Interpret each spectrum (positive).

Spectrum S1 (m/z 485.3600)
strong (>30%): 485.365 [C26H49N2O6+ (precursor)] 184.193
medium (5-30%): 429.078 405.307 385.308 [C21H41N2O4+ (C5H8O2 lost)] 302.199
weak (<5%): 467.243
Annotation?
Ion formula probably C26H49N2O6+. This scan alone may not settle the call. (p = 0.78). Retention 3.5 min.

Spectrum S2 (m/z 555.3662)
strong (>30%): 555.365 [C29H51N2O8+ (precursor)] 298.202 [C16H28NO4+]
medium (5-30%): 423.323 [C24H43N2O4+ (C5H8O4 lost)] 341.245 [C18H33N2O4+] 216.124 [C10H18NO4+] 166.160 [C11H20N+] 140.144 [C9H18N+]
weak (<5%): 499.035 475.110 457.157 435.122 423.002 416.229 [C20H34NO8+ (C9H17N lost)] 258.171 242.140 239.048 202.108 123.117 [C9H15+]
Which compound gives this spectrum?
C29H51N2O8+; most likely C29H50N2O8 as [M+H]+. No structure assigned. This scan alone may not settle the call. (p = 0.82). Retention 3.5 min.

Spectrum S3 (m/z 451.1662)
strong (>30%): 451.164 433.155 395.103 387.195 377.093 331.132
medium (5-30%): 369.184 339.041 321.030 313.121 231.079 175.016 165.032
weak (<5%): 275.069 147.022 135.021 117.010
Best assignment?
Neutral losses: H2O to 433.155, C4H8 to 395.103. Ranked ion formulas (unconfirmed): C19H33O8P2+ (score 0.56, explains 98%). The first would be C19H32O8P2 as [M+H]+. Assuming C19H33O8P2+: peaks explained: 433.155 C19H31O7P2+, 395.103 C15H25O8P2+, 377.093 C15H23O7P2+, 369.184 C19H30O5P+, 339.041 C11H17O8P2+, 321.030 C11H15O7P2+, 313.121 C15H22O5P+, 231.079 C10H16O4P+, 175.016 C6H8O4P+, 165.032 C5H10O4P+. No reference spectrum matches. Retention 3.5 min.

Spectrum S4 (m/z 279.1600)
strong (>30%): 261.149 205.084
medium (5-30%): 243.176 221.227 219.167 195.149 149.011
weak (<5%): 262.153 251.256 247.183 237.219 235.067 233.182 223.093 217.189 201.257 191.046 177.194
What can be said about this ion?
Ion formula probably C16H23O4+. Retention 3.6 min.

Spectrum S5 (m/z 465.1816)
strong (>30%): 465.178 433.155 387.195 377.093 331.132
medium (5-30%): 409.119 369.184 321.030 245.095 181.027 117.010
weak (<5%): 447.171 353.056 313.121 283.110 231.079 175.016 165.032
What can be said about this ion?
Neutral losses: CH4O to 433.155, C4H8 to 409.119. Ranked ion formulas (unconfirmed): C20H35O8P2+ (score 0.66, explains 100%). The first would be C20H34O8P2 as [M+H]+. Assuming C20H35O8P2+: peaks explained: 447.171 C20H33O7P2+, 433.155 C19H31O7P2+, 409.119 C16H27O8P2+, 377.093 C15H23O7P2+, 369.184 C19H30O5P+, 321.030 C11H15O7P2+, 313.121 C15H22O5P+, 245.095 C11H18O4P+, 181.027 C5H10O5P+. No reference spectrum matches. Retention 3.6 min.

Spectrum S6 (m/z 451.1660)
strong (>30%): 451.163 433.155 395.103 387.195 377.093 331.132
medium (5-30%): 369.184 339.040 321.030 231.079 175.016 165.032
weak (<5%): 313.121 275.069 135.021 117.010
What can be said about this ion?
Neutral losses: H2O to 433.155, C4H8 to 395.103. Ranked ion formulas (unconfirmed): C19H33O8P2+ (score 0.55, explains 100%); C24H29NaO5P+ (score 0.08, explains 100%). The first would be C19H32O8P2 as [M+H]+. Assuming C19H33O8P2+: fragment formulas: 433.155 C19H31O7P2+, 395.103 C15H25O8P2+, 377.093 C15H23O7P2+, 369.184 C19H30O5P+, 339.040 C11H17O8P2+, 321.030 C11H15O7P2+, 313.121 C15H22O5P+, 231.079 C10H16O4P+, 175.016 C6H8O4P+, 165.032 C5H10O4P+. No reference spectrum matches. Retention 3.7 min.

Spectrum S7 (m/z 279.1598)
strong (>30%): 279.157 149.024 [C8H5O3+ (C8H18O lost)]
medium (5-30%): 261.221 261.185 261.147 261.113 243.139 [C16H19O2+ (2 H2O lost)] 233.154 [C15H21O2+ (CH2O2 lost)] 221.117 [C13H17O3+ (C3H6O lost)] 219.139 [C14H19O2+ (C2H4O2 lost)] 191.143 [C13H19O+ (C3H4O3 lost)] 151.113 [C10H15O+ (C6H8O3 lost)] 137.097 [C9H13O+ (C7H10O3 lost)] 123.081 [C8H11O+ (C8H12O3 lost)] 121.101 [C9H13+ (C7H10O4 lost)] 111.044 [C6H7O2+ (C10H16O2 lost)] 109.102 [C8H13+ (C8H10O4 lost)] 109.065 [C7H9O+ (C9H14O3 lost)]
What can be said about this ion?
C16H23O4+; most likely C16H22O4 as [M+H]+. No structure assigned. Likely class: Benzene and substituted derivatives. (p = 1.00). Retention 3.8 min.
Chance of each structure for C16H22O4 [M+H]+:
  0.17 Dibutyl phthalate, CCCCOC(=O)c1ccccc1C(=O)OCCCC
  0.09 Octyl hydrogen phthalate, CCCCCCCCOC(=O)c1ccccc1C(=O)O
  0.08 MEHP, CCCCC(CC)COC(=O)c1ccccc1C(=O)O
  0.08 Diisobutyl phthalate, CC(C)COC(=O)c1ccccc1C(=O)OCC(C)C
  0.58 other

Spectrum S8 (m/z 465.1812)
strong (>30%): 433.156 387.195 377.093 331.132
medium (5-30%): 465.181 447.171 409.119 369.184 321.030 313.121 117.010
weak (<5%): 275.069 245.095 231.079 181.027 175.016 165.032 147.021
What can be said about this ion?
Neutral losses: CH4O to 433.156, C4H8 to 409.119. Ranked ion formulas (unconfirmed): C20H35O8P2+ (score 0.65, explains 100%). The first would be C20H34O8P2 as [M+H]+. Assuming C20H35O8P2+: assigned ions: 447.171 C20H33O7P2+, 433.156 C19H31O7P2+, 409.119 C16H27O8P2+, 377.093 C15H23O7P2+, 369.184 C19H30O5P+, 321.030 C11H15O7P2+, 313.121 C15H22O5P+, 245.095 C11H18O4P+, 181.027 C5H10O5P+. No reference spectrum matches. Retention 3.8 min.

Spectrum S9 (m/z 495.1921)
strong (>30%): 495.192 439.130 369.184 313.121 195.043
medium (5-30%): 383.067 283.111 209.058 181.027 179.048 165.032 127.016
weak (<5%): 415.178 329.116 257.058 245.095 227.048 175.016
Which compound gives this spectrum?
Neutral losses: C4H8 to 439.130. Ranked ion formulas (unconfirmed): C21H37O9P2+ (score 0.66, explains 98%). The first would be C21H36O9P2 as [M+H]+. Assuming C21H37O9P2+: assigned ions: 439.130 C17H29O9P2+, 383.067 C13H21O9P2+, 369.184 C19H30O5P+, 313.121 C15H22O5P+, 283.111 C14H20O4P+, 245.095 C11H18O4P+, 227.048 C10H12O4P+, 209.058 C7H14O5P+, 195.043 C6H12O5P+, 181.027 C5H10O5P+, 179.048 C6H12O4P+, 165.032 C5H10O4P+, 127.016 C2H8O4P+. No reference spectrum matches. Retention 3.8 min.

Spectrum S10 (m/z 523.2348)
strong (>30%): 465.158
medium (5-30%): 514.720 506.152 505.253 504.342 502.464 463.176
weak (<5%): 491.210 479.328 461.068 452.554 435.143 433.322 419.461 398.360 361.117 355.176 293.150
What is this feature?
Ranked ion formulas (unconfirmed): C30H35O8+ (score 0.24, explains 41%). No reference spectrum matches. Retention 3.9 min.

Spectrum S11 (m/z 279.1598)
strong (>30%): 279.157 [C16H23O4+ (precursor)] 149.024 [C8H5O3+ (C8H18O lost)]
medium (5-30%): 261.222 261.185 261.150 [C16H21O3+ (H2O lost)] 233.154 [C15H21O2+ (CH2O2 lost)] 219.103 [C13H15O3+ (C3H8O lost)] 191.106 [C12H15O2+ (C4H8O2 lost)] 173.133 [C13H17+ (C3H6O4 lost)] 161.133 [C12H17+ (C4H6O4 lost)] 149.135 137.096 [C9H13O+ (C7H10O3 lost)] 125.097 [C8H13O+ (C8H10O3 lost)] 123.080 [C8H11O+ (C8H12O3 lost)] 121.102 [C9H13+ (C7H10O4 lost)] 111.045 [C6H7O2+ (C10H16O2 lost)] 109.102 [C8H13+ (C8H10O4 lost)] 95.086 [C7H11+ (C9H12O4 lost)]
What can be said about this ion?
C16H23O4+; most likely C16H22O4 as [M+H]+. No structure assigned. Likely class: Benzene and substituted derivatives. (p = 1.00). Retention 3.9 min.
Chance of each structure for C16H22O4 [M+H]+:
  0.15 Dibutyl phthalate, CCCCOC(=O)c1ccccc1C(=O)OCCCC
  0.06 Octyl hydrogen phthalate, CCCCCCCCOC(=O)c1ccccc1C(=O)O
  0.79 other

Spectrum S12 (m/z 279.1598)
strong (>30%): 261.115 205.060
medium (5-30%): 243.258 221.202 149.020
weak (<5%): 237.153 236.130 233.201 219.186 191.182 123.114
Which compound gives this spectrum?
Composition C16H23O4+; not identified further. This scan alone may not settle the call. Some main peaks are unassigned, so the spectrum may be mixed. Retention 4.0 min.

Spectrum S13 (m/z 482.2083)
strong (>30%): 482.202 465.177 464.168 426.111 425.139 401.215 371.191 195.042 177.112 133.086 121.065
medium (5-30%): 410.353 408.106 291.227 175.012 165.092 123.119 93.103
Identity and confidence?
Low-mass fragments fit 133.086 C6H13O3+, 121.065 C8H9O+. Commonly read as 133.086 (polyethylene glycol unit), though other structures fit. Formula: undetermined. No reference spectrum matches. Retention 4.0 min.

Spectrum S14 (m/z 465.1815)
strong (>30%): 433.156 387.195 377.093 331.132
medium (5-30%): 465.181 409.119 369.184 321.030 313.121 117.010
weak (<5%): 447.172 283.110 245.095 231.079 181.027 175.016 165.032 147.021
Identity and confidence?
Neutral losses: CH4O to 433.156, C4H8 to 409.119. Ranked ion formulas (unconfirmed): C20H35O8P2+ (score 0.65, explains 100%). The first would be C20H34O8P2 as [M+H]+. Assuming C20H35O8P2+: fragment formulas: 447.172 C20H33O7P2+, 433.156 C19H31O7P2+, 409.119 C16H27O8P2+, 377.093 C15H23O7P2+, 369.184 C19H30O5P+, 321.030 C11H15O7P2+, 313.121 C15H22O5P+, 245.095 C11H18O4P+, 181.027 C5H10O5P+. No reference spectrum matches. Retention 4.0 min.

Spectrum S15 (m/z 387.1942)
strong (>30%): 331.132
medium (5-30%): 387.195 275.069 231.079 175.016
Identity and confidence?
Neutral losses: C4H8 to 331.132. Ranked ion formulas (unconfirmed): C19H32O6P+ (score 0.57, explains 100%); C24H28NaO3+ (score 0.09, explains 100%). The first would be C19H31O6P as [M+H]+. Assuming C19H32O6P+: fragment formulas: 331.132 C15H24O6P+, 275.069 C11H16O6P+, 231.079 C10H16O4P+, 175.016 C6H8O4P+. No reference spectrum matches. Retention 4.0 min.

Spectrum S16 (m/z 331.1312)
strong (>30%): 331.132 [C15H24O6P+ (precursor)] 175.016 [C6H8O4P+ (C9H16O2 lost)]
medium (5-30%): 275.069 [C11H16O6P+ (C4H8 lost)] 231.079 [C10H16O4P+ (C5H8O2 lost)] 227.048 [C10H12O4P+ (C5H12O2 lost)] 101.060 [C5H9O2+]
weak (<5%): 186.059 181.027
What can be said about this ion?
Ion formula probably C15H24O6P+. (p = 0.50). Retention 4.1 min.
Chance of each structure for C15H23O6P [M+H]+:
  0.15 CCCCOP(=O)(OCC1(CO)COC1)Oc1ccccc1 (in silico)
  0.85 other

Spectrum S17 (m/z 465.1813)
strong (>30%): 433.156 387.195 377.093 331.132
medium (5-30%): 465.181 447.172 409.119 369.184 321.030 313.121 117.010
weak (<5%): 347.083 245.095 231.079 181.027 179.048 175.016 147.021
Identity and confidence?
Neutral losses: CH4O to 433.156, C4H8 to 409.119. Ranked ion formulas (unconfirmed): C20H35O8P2+ (score 0.65, explains 100%). The first would be C20H34O8P2 as [M+H]+. Assuming C20H35O8P2+: peaks explained: 447.172 C20H33O7P2+, 433.156 C19H31O7P2+, 409.119 C16H27O8P2+, 377.093 C15H23O7P2+, 369.184 C19H30O5P+, 321.030 C11H15O7P2+, 313.121 C15H22O5P+, 245.095 C11H18O4P+, 181.027 C5H10O5P+. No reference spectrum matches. Retention 4.1 min.

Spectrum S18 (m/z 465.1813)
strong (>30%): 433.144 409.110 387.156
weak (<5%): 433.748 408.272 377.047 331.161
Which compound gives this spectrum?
Ranked ion formulas (unconfirmed): C21H29N4O6S+ (score 0.13, explains 56%). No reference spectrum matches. Retention 4.1 min.

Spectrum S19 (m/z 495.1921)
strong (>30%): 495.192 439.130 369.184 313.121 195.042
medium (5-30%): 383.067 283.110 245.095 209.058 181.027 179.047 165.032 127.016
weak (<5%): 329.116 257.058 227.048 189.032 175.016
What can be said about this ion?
Neutral losses: C4H8 to 439.130. Ranked ion formulas (unconfirmed): C21H37O9P2+ (score 0.82, explains 100%). The first would be C21H36O9P2 as [M+H]+. Assuming C21H37O9P2+: assigned ions: 439.130 C17H29O9P2+, 383.067 C13H21O9P2+, 369.184 C19H30O5P+, 313.121 C15H22O5P+, 283.110 C14H20O4P+, 245.095 C11H18O4P+, 209.058 C7H14O5P+, 195.042 C6H12O5P+, 181.027 C5H10O5P+, 179.047 C6H12O4P+, 165.032 C5H10O4P+, 127.016 C2H8O4P+. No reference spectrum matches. Retention 4.1 min.

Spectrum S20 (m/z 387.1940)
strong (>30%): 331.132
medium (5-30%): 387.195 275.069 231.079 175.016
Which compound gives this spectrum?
Neutral losses: C4H8 to 331.132. Ranked ion formulas (unconfirmed): C19H32O6P+ (score 0.57, explains 100%); C24H28NaO3+ (score 0.09, explains 100%). Assuming C19H32O6P+: assigned ions: 331.132 C15H24O6P+, 275.069 C11H16O6P+, 231.079 C10H16O4P+, 175.016 C6H8O4P+. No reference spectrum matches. Retention 4.2 min.

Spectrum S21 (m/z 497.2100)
strong (>30%): 401.211 [C20H34O6P+ (CH5O3P lost)] 301.158 [C15H26O4P+ (C6H13O5P lost)] 245.095 [C11H18O4P+] 197.058 [C6H14O5P+]
medium (5-30%): 447.172 [C20H33O7P2+ (CH6O2 lost)] 441.135 440.134 419.221 391.109 371.190 370.188 314.125 241.064 [C11H14O4P+] 195.043 [C6H12O5P+] 189.032 [C7H10O4P+] 167.048 [C5H12O4P+] 149.037 [C5H10O3P+] 97.005 [CH6O3P+]
Identity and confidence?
Ion formula probably C21H39O9P2+. (p = 0.51). Retention 4.2 min.

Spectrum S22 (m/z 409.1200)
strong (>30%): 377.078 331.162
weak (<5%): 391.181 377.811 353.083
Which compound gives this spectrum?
Reads as metal adduct ion. This scan alone may not settle the call. (p = 0.79). Retention 4.3 min.

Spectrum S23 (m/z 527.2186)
strong (>30%): 401.211 [C20H34O6P+ (C2H7O4P lost)] 245.095 [C11H18O4P+] 227.069 [C7H16O6P+] 127.016 [C2H8O4P+]
medium (5-30%): 241.064 [C11H14O4P+] 197.058 [C6H14O5P+] 189.032 [C7H10O4P+] 179.048 [C6H12O4P+] 101.060 [C5H9O2+]
weak (<5%): 527.218 [C22H41O10P2+ (precursor)] 345.148 301.157
Which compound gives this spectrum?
C22H41O10P2+; most likely C22H40O10P2 as [M+H]+. No structure assigned. (p = 0.81). Retention 4.3 min.
Chance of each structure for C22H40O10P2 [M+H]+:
  0.14 COP(=O)(OC)OCC(CO)(CO)COP(=O)(OC)Oc1ccc(C(C)(C)C)cc1C(C)(C)C (in silico)
  0.86 other

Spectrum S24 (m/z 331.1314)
strong (>30%): 331.132 [C15H24O6P+ (precursor)] 175.016 [C6H8O4P+ (C9H16O2 lost)]
medium (5-30%): 275.069 [C11H16O6P+ (C4H8 lost)] 231.079 [C10H16O4P+ (C5H8O2 lost)] 227.048 [C10H12O4P+ (C5H12O2 lost)] 101.060 [C5H9O2+]
weak (<5%): 181.027
Annotation?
Ion formula probably C15H24O6P+. (p = 0.50). Retention 4.3 min.
Chance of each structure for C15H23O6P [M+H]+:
  0.15 CCCCOP(=O)(OCC1(CO)COC1)Oc1ccccc1 (in silico)
  0.85 other

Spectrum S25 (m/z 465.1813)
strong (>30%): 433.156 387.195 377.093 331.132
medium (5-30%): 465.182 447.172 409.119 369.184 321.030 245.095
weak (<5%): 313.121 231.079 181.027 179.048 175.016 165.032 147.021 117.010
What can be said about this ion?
Neutral losses: CH4O to 433.156, C4H8 to 409.119. Ranked ion formulas (unconfirmed): C20H35O8P2+ (score 0.65, explains 100%). The first would be C20H34O8P2 as [M+H]+. Assuming C20H35O8P2+: fragments: 447.172 C20H33O7P2+, 433.156 C19H31O7P2+, 409.119 C16H27O8P2+, 377.093 C15H23O7P2+, 369.184 C19H30O5P+, 321.030 C11H15O7P2+, 313.121 C15H22O5P+, 245.095 C11H18O4P+, 181.027 C5H10O5P+. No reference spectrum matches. Retention 4.3 min.

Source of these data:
MS platform: LTQ Velos ETD
Run type: pooled QC
Method: lipidomics LC-MS/MS positive mode
Dataset: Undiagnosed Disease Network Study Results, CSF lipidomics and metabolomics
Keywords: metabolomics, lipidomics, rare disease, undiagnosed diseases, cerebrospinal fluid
